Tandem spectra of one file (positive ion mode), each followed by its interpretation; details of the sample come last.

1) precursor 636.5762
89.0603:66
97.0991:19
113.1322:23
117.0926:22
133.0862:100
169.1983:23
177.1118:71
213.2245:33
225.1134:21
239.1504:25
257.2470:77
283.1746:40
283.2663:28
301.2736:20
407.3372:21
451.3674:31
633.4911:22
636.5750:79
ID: Tentatively CCCCCCCCCCCCOCCOCCOCCOCCOCCOCCOCCCCCCCCCCCC or a related isomer (C36H74O7, [M+NH4]+). Class: Organooxygen compounds. Estimated probability 0.51. Elutes at 9.7 min.
Ranked candidates for C36H74O7 [M+NH4]+: CCCCCCCCCCCCOCCOCCOCCOCCOCCOCCOCCCCCCCCCCCC 0.41; something else 0.59
Assigned peaks: 636.5750: C36H78NO7+ precursor; 407.3372: C22H47O6+; 301.2736: C18H37O3+; 283.1746: C12H27O7+; 257.2470: C16H33O2+; 239.1504: C10H23O6+; 113.1322: C8H17+

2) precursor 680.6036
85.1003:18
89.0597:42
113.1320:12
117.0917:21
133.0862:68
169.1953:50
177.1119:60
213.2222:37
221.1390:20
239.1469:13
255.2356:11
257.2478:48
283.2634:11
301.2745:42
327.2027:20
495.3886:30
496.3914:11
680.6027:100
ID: Tentatively CCCCCCCCCCCCOCCOCCOCCOCCOCCOCCOCCOCCCCCCCCCCCC or a related isomer (C38H78O8, [M+NH4]+). Class: Organooxygen compounds. Estimated probability 0.56. Elutes at 9.7 min.
Ranked candidates for C38H78O8 [M+NH4]+: CCCCCCCCCCCCOCCOCCOCCOCCOCCOCCOCCOCCCCCCCCCCCC 0.56; something else 0.44
Assigned peaks: 680.6027: C38H82NO8+ precursor; 495.3886: C26H55O8+; 327.2027: C14H31O8+; 301.2745: C18H37O3+; 283.2634: C18H35O2+; 257.2478: C16H33O2+; 213.2222: C14H29O+; 169.1953: C12H25+; 117.0917: C6H13O2+; 113.1320: C8H17+; 85.1003: C6H13+

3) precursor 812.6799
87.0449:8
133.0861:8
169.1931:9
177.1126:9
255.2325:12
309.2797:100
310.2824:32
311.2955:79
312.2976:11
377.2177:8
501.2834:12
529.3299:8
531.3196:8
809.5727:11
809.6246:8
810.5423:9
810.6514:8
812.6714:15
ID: Ion C44H94NO11+, likely [M+NH4]+ of C44H90O11; structure open. A better scan would help confirm this. Estimated probability 0.85. Elutes at 9.5 min.
Ranked candidates for C44H90O11 [M+NH4]+: CCCCCCCCCCCCOCCOCCOCCOCCOCCOCCOCCOCCOCCOCCOCCCCCCCCCCCC 0.39; something else 0.61
Assigned peaks: 377.2177: C18H33O8+; 311.2955: C20H39O2+; 309.2797: C20H37O2+; 255.2325: C16H31O2+; 87.0449: C4H7O2+

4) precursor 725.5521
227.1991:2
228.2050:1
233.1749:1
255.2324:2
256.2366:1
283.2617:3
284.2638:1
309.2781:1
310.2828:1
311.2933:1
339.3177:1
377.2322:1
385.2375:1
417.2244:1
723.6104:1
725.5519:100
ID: Tentatively CCCCCCCCCCCCCCCC(=O)OCCOCCOCCOCCOCCOCCOC(=O)CCCCCCCCCCC or a related isomer (C40H78O9, [M+Na]+). Elutes at 9.7 min.

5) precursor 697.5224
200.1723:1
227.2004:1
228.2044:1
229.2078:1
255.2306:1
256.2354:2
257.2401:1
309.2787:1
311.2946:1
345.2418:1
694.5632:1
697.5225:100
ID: Ion formula C38H74NaO9+; adduct and structure open. This ion alone may not settle the call. Elutes at 9.3 min.

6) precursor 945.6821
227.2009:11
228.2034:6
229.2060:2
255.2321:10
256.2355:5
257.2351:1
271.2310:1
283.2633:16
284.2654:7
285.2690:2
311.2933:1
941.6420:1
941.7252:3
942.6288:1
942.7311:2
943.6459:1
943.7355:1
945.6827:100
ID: Tentatively CCCCCCCCCCCCCCCC(=O)OCCOCCOCCOCCOCCOCCOCCOCCOCCOCCOCCOC(=O)CCCCCCCCCCC or a related isomer (C50H98O14, [M+Na]+). Class: Glycerolipids. This ion alone may not settle the call. Estimated probability 0.57. Elutes at 9.5 min.
Assigned peaks: 945.6827: C50H98NaO14+ precursor; 311.2933: C20H39O2+; 283.2633: C18H35O2+; 255.2321: C16H31O2+; 227.2009: C14H27O2+

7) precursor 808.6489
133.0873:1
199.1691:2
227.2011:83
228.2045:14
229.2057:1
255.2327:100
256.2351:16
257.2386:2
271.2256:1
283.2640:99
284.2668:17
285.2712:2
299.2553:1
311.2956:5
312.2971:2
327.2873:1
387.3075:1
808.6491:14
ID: Tentatively CCCCCCCCCCCCCCCC(=O)OCCOCCOCCOCCOCCOCCOCCOCCOC(=O)CCCCCCCCCCC or a related isomer (C44H86O11, [M+NH4]+). Class: Glycerolipids. Estimated probability 0.54. Elutes at 9.6 min.
Ranked candidates for C44H86O11 [M+NH4]+: CCCCCCCCCCCCCCCC(=O)OCCOCCOCCOCCOCCOCCOCCOCCOC(=O)CCCCCCCCCCC 0.54; CCCCCCCCCCCCCCCCCC(=O)OCCOCCOCCOCCOCCOCCOCCOCCOC(=O)CCCCCCCCC 0.04; CCCCCCCCCCCCCC(=O)OCCOCCOCCOCCOCCOCCOCCOCCOC(=O)CCCCCCCCCCCCC (in silico) 0.03; something else 0.39
Assigned peaks: 808.6491: C44H90NO11+ precursor; 311.2956: C20H39O2+; 283.2640: C18H35O2+; 255.2327: C16H31O2+; 227.2011: C14H27O2+

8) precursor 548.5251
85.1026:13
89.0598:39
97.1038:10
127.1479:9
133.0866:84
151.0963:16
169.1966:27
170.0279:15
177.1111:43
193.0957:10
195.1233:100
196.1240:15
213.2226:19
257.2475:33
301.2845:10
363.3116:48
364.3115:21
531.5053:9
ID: Ion C32H70NO5+, likely [M+NH4]+ of C32H66O5; structure open. Estimated probability 0.74. Elutes at 9.9 min.
Ranked candidates for C32H66O5 [M+NH4]+: 1-[2-[2-[2-(2-dodecoxyethoxy)ethoxy]ethoxy]ethoxy]dodecane, CCCCCCCCCCCCOCCOCCOCCOCCOCCCCCCCCCCCC 0.39; 1-[2-[2-[2-(2-hexoxyethoxy)ethoxy]ethoxy]ethoxy]octadecane, CCCCCCCCCCCCCCCCCCOCCOCCOCCOCCOCCCCCC 0.14; 1-[2-[2-[2-(2-octoxyethoxy)ethoxy]ethoxy]ethoxy]hexadecane, CCCCCCCCCCCCCCCCOCCOCCOCCOCCOCCCCCCCC 0.04; something else 0.43
Assigned peaks: 363.3116: C20H43O5+; 257.2475: C16H33O2+; 213.2226: C14H29O+; 195.1233: C8H19O5+; 151.0963: C6H15O4+; 127.1479: C9H19+

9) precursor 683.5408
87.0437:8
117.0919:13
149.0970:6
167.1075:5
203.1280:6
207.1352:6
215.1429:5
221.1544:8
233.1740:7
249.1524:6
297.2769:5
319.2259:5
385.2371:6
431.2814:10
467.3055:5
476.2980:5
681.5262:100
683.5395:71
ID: Low-mass fragments fit 149.0970 C10H13O+, 117.0919 C6H13O2+, 87.0437 C4H7O2+. No confident formula. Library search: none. Elutes at 9.7 min.

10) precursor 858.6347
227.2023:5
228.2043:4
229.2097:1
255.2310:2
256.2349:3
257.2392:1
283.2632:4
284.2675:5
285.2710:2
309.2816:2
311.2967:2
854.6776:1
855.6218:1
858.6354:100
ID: Tentative composition C46H90NaO12+. The selected precursor is its M+1 isotope peak. Elutes at 9.6 min.

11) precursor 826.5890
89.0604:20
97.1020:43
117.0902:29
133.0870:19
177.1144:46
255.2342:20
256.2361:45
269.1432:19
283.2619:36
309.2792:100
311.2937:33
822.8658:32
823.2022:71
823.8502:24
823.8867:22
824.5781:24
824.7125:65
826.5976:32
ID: Low-mass fragments fit 133.0870 C6H13O3+, 97.1020 C7H13+, 89.0604 C4H9O2+. Commonly read as 133.0870 (polyethylene glycol unit), 89.0604 (polyethylene glycol unit), though other structures fit. No confident formula. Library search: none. Elutes at 9.6 min.

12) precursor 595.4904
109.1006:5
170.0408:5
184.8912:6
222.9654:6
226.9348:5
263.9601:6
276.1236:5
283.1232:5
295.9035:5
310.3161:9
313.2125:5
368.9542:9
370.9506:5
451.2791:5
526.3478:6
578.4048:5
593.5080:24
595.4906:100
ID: Tentative composition C34H68NaO6+. This ion alone may not settle the call. Elutes at 9.9 min.

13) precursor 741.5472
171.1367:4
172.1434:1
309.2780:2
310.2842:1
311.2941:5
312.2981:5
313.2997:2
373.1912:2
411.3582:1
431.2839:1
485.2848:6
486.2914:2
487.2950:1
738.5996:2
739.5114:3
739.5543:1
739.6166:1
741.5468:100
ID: Ion formula C40H78NaO10+; adduct and structure open. This ion alone may not settle the call. Elutes at 9.3 min.

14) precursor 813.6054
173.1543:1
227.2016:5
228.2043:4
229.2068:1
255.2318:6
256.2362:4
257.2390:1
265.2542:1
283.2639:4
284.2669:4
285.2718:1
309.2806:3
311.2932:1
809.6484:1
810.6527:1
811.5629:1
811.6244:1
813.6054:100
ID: Tentatively CCCCCCCCCCCCCCCC(=O)OCCOCCOCCOCCOCCOCCOCCOCCOC(=O)CCCCCCCCCCC or a related isomer (C44H86O11, [M+Na]+). Class: Glycerolipids. This ion alone may not settle the call. Estimated probability 0.52. Elutes at 9.6 min.
Assigned peaks: 813.6054: C44H86NaO11+ precursor; 311.2932: C20H39O2+; 309.2806: C20H37O2+; 283.2639: C18H35O2+; 265.2542: C18H33O+; 255.2318: C16H31O2+; 227.2016: C14H27O2+; 173.1543: C10H21O2+

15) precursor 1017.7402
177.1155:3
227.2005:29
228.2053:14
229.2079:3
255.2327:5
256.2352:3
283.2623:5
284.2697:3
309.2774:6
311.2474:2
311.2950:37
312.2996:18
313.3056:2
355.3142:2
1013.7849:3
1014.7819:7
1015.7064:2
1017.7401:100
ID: Likely CCCCCCCCCCCCCCCCCC(=O)OCCOCCOCCOCCOCCOCCOCCOCCOCCOCCOCCOCCOC(=O)CCCCCCCCCCC or a close isomer (C54H106O15, [M+Na]+). Class: Glycerolipids. This ion alone may not settle the call. Estimated probability 0.70. Elutes at 9.9 min.
Assigned peaks: 1017.7401: C54H106NaO15+ precursor; 311.2950: C20H39O2+; 283.2623: C18H35O2+; 255.2327: C16H31O2+; 227.2005: C14H27O2+

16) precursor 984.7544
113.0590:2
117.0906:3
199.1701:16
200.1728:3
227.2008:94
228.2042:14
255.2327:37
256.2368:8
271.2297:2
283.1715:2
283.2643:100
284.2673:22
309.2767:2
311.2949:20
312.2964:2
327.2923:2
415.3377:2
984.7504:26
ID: Tentatively CCCCCCCCCCCCCCCC(=O)OCCOCCOCCOCCOCCOCCOCCOCCOCCOCCOCCOCCOC(=O)CCCCCCCCCCC or a related isomer (C52H102O15, [M+NH4]+). Class: Glycerolipids. Estimated probability 0.66. Elutes at 9.5 min.
Ranked candidates for C52H102O15 [M+NH4]+: CCCCCCCCCCCCCCCC(=O)OCCOCCOCCOCCOCCOCCOCCOCCOCCOCCOCCOCCOC(=O)CCCCCCCCCCC 0.66; something else 0.34
Assigned peaks: 984.7504: C52H106NO15+ precursor; 311.2949: C20H39O2+; 283.2643: C18H35O2+; 255.2327: C16H31O2+; 227.2008: C14H27O2+; 199.1701: C12H23O2+

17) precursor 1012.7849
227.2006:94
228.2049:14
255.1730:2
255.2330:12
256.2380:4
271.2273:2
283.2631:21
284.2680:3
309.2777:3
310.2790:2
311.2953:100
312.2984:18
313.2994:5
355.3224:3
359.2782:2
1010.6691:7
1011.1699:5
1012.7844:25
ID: Likely CCCCCCCCCCCCCCCCCC(=O)OCCOCCOCCOCCOCCOCCOCCOCCOCCOCCOCCOCCOC(=O)CCCCCCCCCCC or a close isomer (C54H106O15, [M+NH4]+). Class: Glycerolipids. Estimated probability 0.73. Elutes at 9.9 min.
Ranked candidates for C54H106O15 [M+NH4]+: CCCCCCCCCCCCCCCCCC(=O)OCCOCCOCCOCCOCCOCCOCCOCCOCCOCCOCCOCCOC(=O)CCCCCCCCCCC 0.73; something else 0.27
Assigned peaks: 1012.7844: C54H110NO15+ precursor; 311.2953: C20H39O2+; 283.2631: C18H35O2+; 255.2330: C16H31O2+; 227.2006: C14H27O2+

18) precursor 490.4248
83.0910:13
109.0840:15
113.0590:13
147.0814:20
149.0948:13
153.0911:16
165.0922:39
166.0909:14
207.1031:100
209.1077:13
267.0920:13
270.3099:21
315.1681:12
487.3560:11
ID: Ion formula C31H56NO3+; adduct and structure open. A better scan would help confirm this. Elutes at 9.8 min.

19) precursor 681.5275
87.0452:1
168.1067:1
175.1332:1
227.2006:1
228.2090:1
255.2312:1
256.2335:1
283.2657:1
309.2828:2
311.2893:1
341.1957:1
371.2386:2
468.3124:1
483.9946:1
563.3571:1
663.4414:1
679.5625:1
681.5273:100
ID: Ion formula C38H74NaO8+; adduct and structure open. This ion alone may not settle the call. Elutes at 9.8 min.

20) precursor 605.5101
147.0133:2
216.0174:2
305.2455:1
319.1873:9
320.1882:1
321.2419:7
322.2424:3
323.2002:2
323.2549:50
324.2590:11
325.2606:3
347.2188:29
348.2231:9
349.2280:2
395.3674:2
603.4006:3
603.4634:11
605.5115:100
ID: Ion C36H70NaO5+, likely [M+Na]+ of C36H70O5; structure open. This ion alone may not settle the call. Estimated probability 0.86. Elutes at 9.3 min.
Assigned peaks: 605.5115: C36H70NaO5+ precursor; 323.2549: C18H36NaO3+

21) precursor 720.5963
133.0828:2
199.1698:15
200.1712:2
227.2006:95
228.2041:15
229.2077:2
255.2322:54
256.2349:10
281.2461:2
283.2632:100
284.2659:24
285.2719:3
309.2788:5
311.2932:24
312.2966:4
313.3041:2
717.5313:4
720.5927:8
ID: Likely CCCCCCCCCCCCCCCC(=O)OCCOCCOCCOCCOCCOCCOC(=O)CCCCCCCCCCC or a close isomer (C40H78O9, [M+NH4]+). Estimated probability 0.76. Elutes at 9.7 min.
Assigned peaks: 720.5927: C40H82NO9+ precursor; 311.2932: C20H39O2+; 309.2788: C20H37O2+; 283.2632: C18H35O2+; 255.2322: C16H31O2+; 227.2006: C14H27O2+; 199.1698: C12H23O2+

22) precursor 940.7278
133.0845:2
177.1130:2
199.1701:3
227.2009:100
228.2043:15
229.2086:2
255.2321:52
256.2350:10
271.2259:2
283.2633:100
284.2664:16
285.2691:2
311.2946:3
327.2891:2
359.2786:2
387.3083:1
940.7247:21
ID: Tentatively CCCCCCCCCCCCCCCC(=O)OCCOCCOCCOCCOCCOCCOCCOCCOCCOCCOCCOC(=O)CCCCCCCCCCC or a related isomer (C50H98O14, [M+NH4]+). Class: Glycerolipids. Estimated probability 0.62. Elutes at 9.5 min.
Ranked candidates for C50H98O14 [M+NH4]+: CCCCCCCCCCCCCCCC(=O)OCCOCCOCCOCCOCCOCCOCCOCCOCCOCCOCCOC(=O)CCCCCCCCCCC 0.62; something else 0.38
Assigned peaks: 940.7247: C50H102NO14+ precursor; 283.2633: C18H35O2+; 255.2321: C16H31O2+; 227.2009: C14H27O2+

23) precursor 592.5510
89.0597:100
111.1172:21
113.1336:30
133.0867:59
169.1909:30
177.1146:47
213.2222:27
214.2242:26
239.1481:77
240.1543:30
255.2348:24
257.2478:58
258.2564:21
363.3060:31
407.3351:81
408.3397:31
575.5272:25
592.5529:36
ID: Ion C34H74NO6+, likely [M+NH4]+ of C34H70O6; structure open. Elutes at 9.8 min.

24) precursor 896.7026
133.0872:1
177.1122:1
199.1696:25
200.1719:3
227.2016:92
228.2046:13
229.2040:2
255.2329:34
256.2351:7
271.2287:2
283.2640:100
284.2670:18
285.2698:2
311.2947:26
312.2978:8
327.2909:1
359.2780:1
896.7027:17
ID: Tentatively CCCCCCCCCCCCCCCC(=O)OCCOCCOCCOCCOCCOCCOCCOCCOCCOCCOC(=O)CCCCCCCCCCC or a related isomer (C48H94O13, [M+NH4]+). Class: Glycerolipids. Estimated probability 0.51. Elutes at 9.6 min.
Ranked candidates for C48H94O13 [M+NH4]+: CCCCCCCCCCCCCCCC(=O)OCCOCCOCCOCCOCCOCCOCCOCCOCCOCCOC(=O)CCCCCCCCCCC 0.33; CCCCCCCCCCCCCCCCCC(=O)OCCOCCOCCOCCOCCOCCOCCOCCOCCOCCOC(=O)CCCCCCCCC 0.29; something else 0.38
Assigned peaks: 896.7027: C48H98NO13+ precursor; 311.2947: C20H39O2+; 283.2640: C18H35O2+; 255.2329: C16H31O2+; 227.2016: C14H27O2+; 199.1696: C12H23O2+

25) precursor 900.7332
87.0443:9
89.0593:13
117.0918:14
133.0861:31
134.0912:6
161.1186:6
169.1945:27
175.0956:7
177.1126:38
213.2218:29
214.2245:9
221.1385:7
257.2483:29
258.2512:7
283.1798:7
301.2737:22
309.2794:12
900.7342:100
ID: Low-mass fragments fit 169.1945 C12H25+, 117.0918 C6H13O2+, 89.0593 C4H9O2+, 87.0443 C4H7O2+. Commonly read as 89.0593 (polyethylene glycol unit), though other structures fit. No confident formula. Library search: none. Elutes at 9.4 min.

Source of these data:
Sample origin: Homo sapiens
MS platform: maXis
Clinical group: transplant recipients, chronic illness
Method: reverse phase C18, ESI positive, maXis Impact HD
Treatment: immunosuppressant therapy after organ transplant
Side: Left
Material: face skin swab
Extract: methanol 100%
Time: clinic visit
Project: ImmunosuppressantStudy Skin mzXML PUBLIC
